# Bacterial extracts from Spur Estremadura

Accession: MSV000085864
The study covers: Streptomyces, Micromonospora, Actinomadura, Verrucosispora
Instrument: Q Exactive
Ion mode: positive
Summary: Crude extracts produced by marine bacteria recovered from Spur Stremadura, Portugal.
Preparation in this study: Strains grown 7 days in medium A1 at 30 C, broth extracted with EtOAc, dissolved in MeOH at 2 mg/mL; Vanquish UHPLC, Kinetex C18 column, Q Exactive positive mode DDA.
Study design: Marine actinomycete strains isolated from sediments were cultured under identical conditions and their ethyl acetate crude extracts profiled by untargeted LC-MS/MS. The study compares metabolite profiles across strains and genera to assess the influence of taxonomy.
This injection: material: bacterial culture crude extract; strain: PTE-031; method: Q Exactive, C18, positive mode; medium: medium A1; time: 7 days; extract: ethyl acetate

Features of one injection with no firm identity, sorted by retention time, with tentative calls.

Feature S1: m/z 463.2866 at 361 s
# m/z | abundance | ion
184.100 | 15 | C12H12N2+•
210.128 | 18 | C15H16N+
211.110 | 10 | C13H13N3+•
226.146 | 3 | C15H18N2+•
351.173 | 5 | C24H21N3+•
378.184 | 4 | C25H22N4+•
379.191 | 5 | C25H23N4+ (C6H12 lost)
420.229 | 3 | C28H28N4+•
421.239 | 17 | C28H29N4+ (C3H6 lost)
463.289 | 100 | C31H35N4+ precursor
Assignment: Best ion formula, uncertain: C31H35N4+. Confidence 0.65.

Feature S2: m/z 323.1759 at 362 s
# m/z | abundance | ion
121.065 | 6 | C8H9O+
208.100 | 17 | C14H12N2+•
221.107 | 10 | C15H13N2+
235.123 | 9 | C16H15N2+ (C4H8O2 lost)
250.146 | 18 | C17H18N2+•
263.154 | 5 | C18H19N2+ (C2H4O2 lost)
278.175 | 13 | 
280.120 | 7 | 
281.128 | 78 | C17H17N2O2+ (C3H6 lost)
323.175 | 100 | C20H23N2O2+ precursor
Assignment: C20H23N2O2+; most likely C20H22N2O2 as [M+H]+. No structure assigned. Confidence 0.82.

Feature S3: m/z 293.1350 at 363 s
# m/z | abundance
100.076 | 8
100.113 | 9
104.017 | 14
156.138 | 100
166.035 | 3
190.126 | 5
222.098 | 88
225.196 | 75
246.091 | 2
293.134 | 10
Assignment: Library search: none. No formula scored well. Fragments with one fitting formula: 100.113 C6H14N+, 100.076 C5H10NO+.
